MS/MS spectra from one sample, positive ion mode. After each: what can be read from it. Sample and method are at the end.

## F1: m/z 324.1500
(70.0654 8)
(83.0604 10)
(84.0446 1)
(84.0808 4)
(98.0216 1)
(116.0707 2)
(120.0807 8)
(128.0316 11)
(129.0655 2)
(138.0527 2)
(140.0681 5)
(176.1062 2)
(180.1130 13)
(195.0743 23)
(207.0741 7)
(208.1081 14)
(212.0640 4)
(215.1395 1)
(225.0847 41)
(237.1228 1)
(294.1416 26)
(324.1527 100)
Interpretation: Small ions: 120.0807 C8H10N+, 84.0808 C5H10N+, 83.0604 C4H7N2+, 70.0654 C4H8N+. Commonly read as 120.0807 (phenylalanine immonium), 70.0654 (proline immonium), though other structures fit. Eluted at 0.5 min.

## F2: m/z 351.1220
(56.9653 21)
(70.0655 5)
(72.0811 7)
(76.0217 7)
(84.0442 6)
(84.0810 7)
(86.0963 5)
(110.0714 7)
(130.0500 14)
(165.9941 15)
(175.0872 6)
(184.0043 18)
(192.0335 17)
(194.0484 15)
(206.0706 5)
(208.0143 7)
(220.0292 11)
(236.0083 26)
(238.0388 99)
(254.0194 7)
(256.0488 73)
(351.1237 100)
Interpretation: Small ions: 130.0500 C5H8NO3+, 110.0714 C5H8N3+, 84.0810 C5H10N+, 84.0442 C4H6NO+, 72.0811 C4H10N+. Eluted at 0.4 min.

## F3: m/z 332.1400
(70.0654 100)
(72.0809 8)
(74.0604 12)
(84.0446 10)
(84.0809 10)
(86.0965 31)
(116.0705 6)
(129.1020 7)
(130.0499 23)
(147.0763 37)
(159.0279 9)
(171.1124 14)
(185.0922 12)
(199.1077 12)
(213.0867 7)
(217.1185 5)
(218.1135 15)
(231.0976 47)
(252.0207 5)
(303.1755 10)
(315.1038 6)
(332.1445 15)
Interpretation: Small ions: 171.1124 C8H15N2O2+, 147.0763 C5H11N2O3+, 130.0499 C5H8NO3+, 129.1020 C6H13N2O+, 116.0705 C5H10NO2+, 86.0965 C5H12N+, 84.0809 C5H10N+, 84.0446 C4H6NO+, 74.0604 C3H8NO+, 72.0809 C4H10N+, 70.0654 C4H8N+. Commonly read as 86.0965 (leucine or isoleucine immonium), 70.0654 (proline immonium), though other structures fit. Eluted at 0.3 min.

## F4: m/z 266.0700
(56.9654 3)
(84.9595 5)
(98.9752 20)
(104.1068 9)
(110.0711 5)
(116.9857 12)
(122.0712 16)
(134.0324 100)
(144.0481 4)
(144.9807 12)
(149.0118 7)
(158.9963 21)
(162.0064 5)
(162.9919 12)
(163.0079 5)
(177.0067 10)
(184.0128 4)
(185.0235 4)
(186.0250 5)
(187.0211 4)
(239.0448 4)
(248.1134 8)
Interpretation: Small ions: 122.0712 C6H8N3+, 110.0711 C5H8N3+, 104.1068 C5H14NO+. Eluted at 0.3 min.

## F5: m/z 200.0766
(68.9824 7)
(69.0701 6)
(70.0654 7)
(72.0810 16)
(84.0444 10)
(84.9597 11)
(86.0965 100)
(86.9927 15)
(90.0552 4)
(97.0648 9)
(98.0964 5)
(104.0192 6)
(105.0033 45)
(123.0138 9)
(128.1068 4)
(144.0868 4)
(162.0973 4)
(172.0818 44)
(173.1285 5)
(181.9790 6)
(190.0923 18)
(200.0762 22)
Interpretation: Precursor loses CO to 172.0818. Eluted at 0.4 min.

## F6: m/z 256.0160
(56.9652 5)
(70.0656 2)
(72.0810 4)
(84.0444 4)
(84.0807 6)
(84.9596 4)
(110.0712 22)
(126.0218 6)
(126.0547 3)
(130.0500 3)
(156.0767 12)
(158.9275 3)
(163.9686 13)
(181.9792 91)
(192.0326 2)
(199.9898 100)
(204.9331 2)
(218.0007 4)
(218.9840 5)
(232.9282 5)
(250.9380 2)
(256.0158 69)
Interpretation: Unassigned. Eluted at 0.3 min.

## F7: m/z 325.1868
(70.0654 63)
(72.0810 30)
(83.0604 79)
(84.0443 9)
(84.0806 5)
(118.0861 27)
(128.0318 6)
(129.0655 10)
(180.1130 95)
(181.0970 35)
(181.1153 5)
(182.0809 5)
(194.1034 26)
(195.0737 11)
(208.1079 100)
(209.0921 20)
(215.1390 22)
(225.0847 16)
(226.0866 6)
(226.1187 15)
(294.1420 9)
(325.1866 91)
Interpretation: Best ion formula, uncertain: C15H25N4O4+. Class: Carboxylic acids and derivatives. Eluted at 0.5 min.
Peak assignments: 70.0654 C4H8N+ | 72.0810 C4H10N+ | 83.0604 C4H7N2+ | 84.0443 C4H6NO+ | 84.0806 C5H10N+ | 118.0861 C5H12NO2+ | 129.0655 C5H9N2O2+ | 180.1130 C9H14N3O+ | 181.0970 C9H13N2O2+ | 182.0809 C9H12NO3+ | 208.1079 C10H14N3O2+ | 209.0921 C10H13N2O3+ | 215.1390 C10H19N2O3+ | 226.1187 C10H16N3O3+ | 325.1866 C15H25N4O4+ precursor

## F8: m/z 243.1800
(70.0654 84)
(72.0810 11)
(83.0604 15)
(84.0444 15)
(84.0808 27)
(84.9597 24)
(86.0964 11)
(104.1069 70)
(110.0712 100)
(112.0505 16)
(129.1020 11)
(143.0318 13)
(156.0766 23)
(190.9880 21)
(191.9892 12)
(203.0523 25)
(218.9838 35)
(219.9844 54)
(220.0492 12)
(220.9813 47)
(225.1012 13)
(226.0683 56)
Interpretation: Small ions: 156.0766 C6H10N3O2+, 129.1020 C6H13N2O+, 112.0505 C4H6N3O+, 110.0712 C5H8N3+, 104.1069 C5H14NO+, 86.0964 C5H12N+, 84.0808 C5H10N+, 84.0444 C4H6NO+, 83.0604 C4H7N2+, 72.0810 C4H10N+, 70.0654 C4H8N+. Commonly read as 110.0712 (histidine immonium), 104.1069 (choline), 84.0808 (lysine or pipecolate immonium), though other structures fit. Eluted at 0.3 min.

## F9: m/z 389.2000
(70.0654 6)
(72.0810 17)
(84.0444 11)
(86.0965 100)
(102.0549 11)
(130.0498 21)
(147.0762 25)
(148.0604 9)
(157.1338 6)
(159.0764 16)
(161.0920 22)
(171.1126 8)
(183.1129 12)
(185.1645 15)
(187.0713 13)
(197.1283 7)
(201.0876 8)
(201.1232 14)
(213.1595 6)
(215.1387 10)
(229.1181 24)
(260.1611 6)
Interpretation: Ranked ion formulas (unconfirmed): C14H30N4NaO7+ 0.13. Small ions: 171.1126 C8H15N2O2+, 161.0920 C6H13N2O3+, 159.0764 C6H11N2O3+, 157.1338 C8H17N2O+, 148.0604 C5H10NO4+, 147.0762 C5H11N2O3+, 130.0498 C5H8NO3+, 102.0549 C4H8NO2+, 86.0965 C5H12N+, 84.0444 C4H6NO+, 72.0810 C4H10N+, 70.0654 C4H8N+. Commonly read as 86.0965 (leucine or isoleucine immonium), though other structures fit. Eluted at 0.5 min.

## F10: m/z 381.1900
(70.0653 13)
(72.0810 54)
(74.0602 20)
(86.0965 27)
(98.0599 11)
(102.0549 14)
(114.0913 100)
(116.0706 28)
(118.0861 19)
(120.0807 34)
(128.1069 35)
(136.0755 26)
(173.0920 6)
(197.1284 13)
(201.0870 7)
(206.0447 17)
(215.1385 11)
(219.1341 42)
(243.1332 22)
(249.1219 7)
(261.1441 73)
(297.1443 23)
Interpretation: Small ions: 173.0920 C7H13N2O3+, 136.0755 C8H10NO+, 128.1069 C7H14NO+, 120.0807 C8H10N+, 118.0861 C5H12NO2+, 116.0706 C5H10NO2+, 114.0913 C6H12NO+, 102.0549 C4H8NO2+, 98.0599 C5H8NO+, 86.0965 C5H12N+, 74.0602 C3H8NO+, 72.0810 C4H10N+, 70.0653 C4H8N+. Commonly read as 136.0755 (tyrosine immonium), 120.0807 (phenylalanine immonium), 86.0965 (leucine or isoleucine immonium), though other structures fit. Eluted at 0.6 min.

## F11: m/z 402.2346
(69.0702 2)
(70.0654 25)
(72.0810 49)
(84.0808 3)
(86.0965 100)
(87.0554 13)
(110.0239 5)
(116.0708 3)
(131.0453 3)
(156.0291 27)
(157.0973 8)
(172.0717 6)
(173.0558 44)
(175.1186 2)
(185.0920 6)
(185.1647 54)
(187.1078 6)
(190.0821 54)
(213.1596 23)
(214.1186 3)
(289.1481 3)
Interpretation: Ion C17H32N5O6+, likely [M+H]+ of C17H31N5O6; structure open. Eluted at 0.4 min.
Peak assignments: 70.0654 C4H8N+ | 72.0810 C4H10N+ | 86.0965 C5H12N+ | 87.0554 C3H7N2O+ | 110.0239 C5H4NO2+ | 156.0291 C6H6NO4+ | 157.0973 C7H13N2O2+ | 172.0717 C6H10N3O3+ | 173.0558 C6H9N2O4+ | 185.0920 C8H13N2O3+ | 185.1647 C10H21N2O+ | 187.1078 C8H15N2O3+ | 190.0821 C6H12N3O4+ | 213.1596 C11H21N2O2+

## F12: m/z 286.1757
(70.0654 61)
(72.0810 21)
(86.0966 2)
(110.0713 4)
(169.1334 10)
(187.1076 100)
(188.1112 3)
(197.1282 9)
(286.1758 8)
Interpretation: [M+H]+ of C13H23N3O4; a weak lead is Val-Pro-Ala, CC(NC(=O)C1CCCN1C(=O)C(N)C(C)C)C(=O)O or something close to it. Eluted at 0.4 min.
Peak assignments: 70.0654 C4H8N+ | 72.0810 C4H10N+ | 169.1334 C9H17N2O+ | 187.1076 C8H15N2O3+ | 197.1282 C10H17N2O2+ | 286.1758 C13H24N3O4+ precursor

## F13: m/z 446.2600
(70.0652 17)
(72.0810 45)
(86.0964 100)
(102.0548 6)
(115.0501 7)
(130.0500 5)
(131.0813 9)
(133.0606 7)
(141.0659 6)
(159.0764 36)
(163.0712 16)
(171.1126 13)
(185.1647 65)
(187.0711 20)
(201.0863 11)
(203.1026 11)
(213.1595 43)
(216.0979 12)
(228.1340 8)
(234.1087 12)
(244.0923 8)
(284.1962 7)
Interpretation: Ion C19H36N5O7+, likely [M+H]+ of C19H35N5O7; structure open. Eluted at 0.6 min.
Peak assignments: 70.0652 C4H8N+ | 72.0810 C4H10N+ | 86.0964 C5H12N+ | 102.0548 C4H8NO2+ | 115.0501 C4H7N2O2+ | 130.0500 C5H8NO3+ | 131.0813 C5H11N2O2+ | 133.0606 C4H9N2O3+ | 141.0659 C6H9N2O2+ | 159.0764 C6H11N2O3+ | 163.0712 C5H11N2O4+ | 171.1126 C8H15N2O2+ | 185.1647 C10H21N2O+ | 187.0711 C7H11N2O4+ | 201.0863 C8H13N2O4+ | 203.1026 C8H15N2O4+ | 213.1595 C11H21N2O2+ | 216.0979 C8H14N3O4+ | 228.1340 C10H18N3O3+ | 234.1087 C8H16N3O5+ | 244.0923 C9H14N3O5+ | 284.1962 C14H26N3O3+

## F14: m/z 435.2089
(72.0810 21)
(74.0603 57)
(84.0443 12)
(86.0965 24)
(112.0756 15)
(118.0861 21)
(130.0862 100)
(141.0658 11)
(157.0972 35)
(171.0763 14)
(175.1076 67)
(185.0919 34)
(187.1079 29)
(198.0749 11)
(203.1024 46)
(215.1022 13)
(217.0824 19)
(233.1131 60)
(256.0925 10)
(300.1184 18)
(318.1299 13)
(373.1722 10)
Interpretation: Ranked ion formulas (unconfirmed): C17H31N4O9+ 0.22. Small ions: 171.0763 C7H11N2O3+, 157.0972 C7H13N2O2+, 141.0658 C6H9N2O2+, 130.0862 C6H12NO2+, 118.0861 C5H12NO2+, 112.0756 C6H10NO+, 86.0965 C5H12N+, 84.0443 C4H6NO+, 74.0603 C3H8NO+, 72.0810 C4H10N+. Commonly read as 86.0965 (leucine or isoleucine immonium), though other structures fit. Eluted at 0.5 min.

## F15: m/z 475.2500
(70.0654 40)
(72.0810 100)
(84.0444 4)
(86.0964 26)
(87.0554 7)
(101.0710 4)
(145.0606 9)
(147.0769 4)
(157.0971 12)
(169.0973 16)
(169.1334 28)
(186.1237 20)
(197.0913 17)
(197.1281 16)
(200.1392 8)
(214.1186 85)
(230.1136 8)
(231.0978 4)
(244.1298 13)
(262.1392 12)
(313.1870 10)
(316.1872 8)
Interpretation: Ranked ion formulas (unconfirmed): C19H35N6O8+ 0.15. Small ions: 169.1334 C9H17N2O+, 169.0973 C8H13N2O2+, 157.0971 C7H13N2O2+, 145.0606 C5H9N2O3+, 87.0554 C3H7N2O+, 86.0964 C5H12N+, 72.0810 C4H10N+, 70.0654 C4H8N+. Commonly read as 86.0964 (leucine or isoleucine immonium), 70.0654 (proline immonium), though other structures fit. Eluted at 0.5 min.

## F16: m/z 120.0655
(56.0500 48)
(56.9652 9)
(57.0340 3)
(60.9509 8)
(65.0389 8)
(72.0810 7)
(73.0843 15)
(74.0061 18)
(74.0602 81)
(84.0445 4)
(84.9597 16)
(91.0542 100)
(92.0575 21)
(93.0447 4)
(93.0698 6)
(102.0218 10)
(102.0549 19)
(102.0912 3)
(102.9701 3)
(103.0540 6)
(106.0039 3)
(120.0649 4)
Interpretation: Ion formula C4H10NO3+; adduct and structure open. Eluted at 0.3 min.

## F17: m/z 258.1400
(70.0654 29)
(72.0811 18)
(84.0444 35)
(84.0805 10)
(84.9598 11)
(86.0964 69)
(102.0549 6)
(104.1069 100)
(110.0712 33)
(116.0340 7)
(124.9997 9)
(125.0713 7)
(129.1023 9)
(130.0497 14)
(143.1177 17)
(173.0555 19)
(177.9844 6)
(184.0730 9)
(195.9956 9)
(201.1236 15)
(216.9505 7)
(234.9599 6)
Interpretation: Small ions: 143.1177 C7H15N2O+, 129.1023 C6H13N2O+, 125.0713 C6H9N2O+, 110.0712 C5H8N3+. Commonly read as 110.0712 (histidine immonium), though other structures fit. Eluted at 0.4 min.

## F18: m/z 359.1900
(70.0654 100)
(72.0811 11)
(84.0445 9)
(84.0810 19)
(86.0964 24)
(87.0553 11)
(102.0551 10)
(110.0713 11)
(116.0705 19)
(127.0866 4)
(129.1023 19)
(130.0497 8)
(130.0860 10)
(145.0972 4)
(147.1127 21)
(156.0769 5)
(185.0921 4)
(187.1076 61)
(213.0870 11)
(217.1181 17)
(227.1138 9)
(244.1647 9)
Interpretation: Small ions: 147.1127 C6H15N2O2+, 130.0860 C6H12NO2+, 130.0497 C5H8NO3+, 129.1023 C6H13N2O+, 116.0705 C5H10NO2+, 110.0713 C5H8N3+, 102.0551 C4H8NO2+, 87.0553 C3H7N2O+, 86.0964 C5H12N+, 84.0810 C5H10N+, 84.0445 C4H6NO+, 72.0811 C4H10N+, 70.0654 C4H8N+. Commonly read as 86.0964 (leucine or isoleucine immonium), 84.0810 (lysine or pipecolate immonium), 70.0654 (proline immonium), though other structures fit. Eluted at 0.4 min.

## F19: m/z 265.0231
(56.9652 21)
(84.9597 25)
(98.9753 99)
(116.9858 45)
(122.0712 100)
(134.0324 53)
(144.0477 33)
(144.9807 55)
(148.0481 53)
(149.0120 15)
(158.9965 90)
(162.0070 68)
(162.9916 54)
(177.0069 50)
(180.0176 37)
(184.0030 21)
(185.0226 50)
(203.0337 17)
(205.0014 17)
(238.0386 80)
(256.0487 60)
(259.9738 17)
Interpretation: Probably not a sample metabolite as such: calcium adduct ion, CaC7H13O8+. Eluted at 0.3 min.

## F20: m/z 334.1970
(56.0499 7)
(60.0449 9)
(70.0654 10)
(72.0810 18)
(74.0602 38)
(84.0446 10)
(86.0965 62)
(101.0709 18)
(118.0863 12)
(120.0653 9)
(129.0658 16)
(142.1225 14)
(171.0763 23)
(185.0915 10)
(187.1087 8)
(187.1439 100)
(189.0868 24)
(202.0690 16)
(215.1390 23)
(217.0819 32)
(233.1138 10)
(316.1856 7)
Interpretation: [M+H]+ of C14H27N3O6; a weak lead is Leu-Thr-Thr, CC(C)CC(N)C(=O)NC(C(=O)NC(C(=O)O)C(C)O)C(C)O or something close to it. Eluted at 0.5 min.
Peak assignments: 56.0499 C3H6N+ | 60.0449 C2H6NO+ | 70.0654 C4H8N+ | 72.0810 C4H10N+ | 74.0602 C3H8NO+ | 84.0446 C4H6NO+ | 86.0965 C5H12N+ | 101.0709 C4H9N2O+ | 118.0863 C5H12NO2+ | 120.0653 C4H10NO3+ | 129.0658 C5H9N2O2+ | 142.1225 C8H16NO+ | 171.0763 C7H11N2O3+ | 185.0915 C8H13N2O3+ | 187.1439 C9H19N2O2+ | 189.0868 C7H13N2O4+ | 215.1390 C10H19N2O3+ | 217.0819 C8H13N2O5+ | 233.1138 C9H17N2O5+ | 316.1856 C14H26N3O5+
Candidates for C14H27N3O6 [M+H]+, with the chance of each: Leu-Thr-Thr, CC(C)CC(N)C(=O)NC(C(=O)NC(C(=O)O)C(C)O)C(C)O 0.28 | Ile-Thr-Thr, CCC(C)C(N)C(=O)NC(C(=O)NC(C(=O)O)C(C)O)C(C)O 0.08 | none of these 0.64

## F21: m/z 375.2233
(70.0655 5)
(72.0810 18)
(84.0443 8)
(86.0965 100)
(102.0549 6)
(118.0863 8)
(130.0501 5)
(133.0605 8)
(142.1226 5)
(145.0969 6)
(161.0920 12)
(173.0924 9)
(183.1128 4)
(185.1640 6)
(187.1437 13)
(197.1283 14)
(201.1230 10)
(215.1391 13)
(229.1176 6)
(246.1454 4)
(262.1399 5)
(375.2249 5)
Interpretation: Ion C16H31N4O6+, likely [M+H]+ of C16H30N4O6; structure open. Eluted at 0.5 min.
Peak assignments: 70.0655 C4H8N+ | 72.0810 C4H10N+ | 84.0443 C4H6NO+ | 86.0965 C5H12N+ | 102.0549 C4H8NO2+ | 118.0863 C5H12NO2+ | 130.0501 C5H8NO3+ | 133.0605 C4H9N2O3+ | 142.1226 C8H16NO+ | 145.0969 C6H13N2O2+ | 161.0920 C6H13N2O3+ | 173.0924 C7H13N2O3+ | 183.1128 C9H15N2O2+ | 185.1640 C10H21N2O+ | 187.1437 C9H19N2O2+ | 197.1283 C10H17N2O2+ | 201.1230 C9H17N2O3+ | 215.1391 C10H19N2O3+ | 229.1176 C10H17N2O4+ | 262.1399 C10H20N3O5+ | 375.2249 C16H31N4O6+ precursor
Candidates for C16H30N4O6 [M+H]+, with the chance of each: CCC(C)C(NC(=O)C(N)C(N)C(=O)NC(C(=O)O)C(C)CC)C(=O)O 0.07 | CC(C)CC(N)C(=O)NC(C(=O)NC(C)C(=O)NC(C)C(=O)O)C(C)O (in silico) 0.04 | CCC(C)C(N)C(=O)NC(C(=O)NC(C)C(=O)NC(C)C(=O)O)C(C)O (in silico) 0.04 | CCC(C)C(N)C(=O)NC(CCO)C(=O)NC(C)C(=O)NC(C)C(=O)O (in silico) 0.04 | CCC(C)C(NC(=O)C(N)C(C)O)C(=O)NC(C)C(=O)NC(C)C(=O)O (in silico) 0.03 | none of these 0.78

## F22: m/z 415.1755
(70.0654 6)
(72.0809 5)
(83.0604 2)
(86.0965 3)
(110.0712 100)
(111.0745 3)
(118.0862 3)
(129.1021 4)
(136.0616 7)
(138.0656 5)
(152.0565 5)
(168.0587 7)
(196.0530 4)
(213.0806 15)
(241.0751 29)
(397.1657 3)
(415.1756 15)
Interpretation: Ion C16H27N6O5S+, likely [M+H]+ of C16H26N6O5S; structure open. Eluted at 0.4 min.
Peak assignments: 70.0654 C4H8N+ | 72.0809 C4H10N+ | 110.0712 C5H8N3+ | 129.1021 C6H13N2O+ | 136.0616 C5H6N5+ | 138.0656 C6H8N3O+ | 152.0565 C5H6N5O+ | 168.0587 C7H10N3S+ | 196.0530 C8H10N3OS+ | 213.0806 C8H13N4OS+ | 241.0751 C9H13N4O2S+ | 415.1756 C16H27N6O5S+ precursor

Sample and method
Organism or sample type: Mus musculus
Instrument: Q Exactive
Preparation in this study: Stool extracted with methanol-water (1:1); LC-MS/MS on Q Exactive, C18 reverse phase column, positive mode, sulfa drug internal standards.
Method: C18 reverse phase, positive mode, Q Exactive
Material: stool
Latitude and longitude as deposited: 42.06 N, 87.67 W
Sleep: sleep deprivation
Treatment: MV
Extract: methanol-water (1:1)
Time: necropsy
Strain: C57BL/6N
Project: ONR Primary - Stool
Repository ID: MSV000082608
